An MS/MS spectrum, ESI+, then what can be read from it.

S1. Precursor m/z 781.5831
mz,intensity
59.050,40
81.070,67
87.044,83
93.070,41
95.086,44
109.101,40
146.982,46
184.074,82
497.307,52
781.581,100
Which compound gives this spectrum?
Fragments with one fitting formula: 109.101 C8H13+, 95.086 C7H11+, 93.070 C7H9+, 87.044 C4H7O2+, 81.070 C6H9+, 59.050 C3H7O+. Formula: undetermined. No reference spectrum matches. Retention 7.4 min.

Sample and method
Organism or sample type: Homo sapiens
Instrument: Q Exactive
Method: C18 positive ESI, Q Exactive
Extract: ethanol-water (9:1)
Clinical group: healthy
Material: nasal cavity
Title: Amerindians UrbanizationGradient
Repository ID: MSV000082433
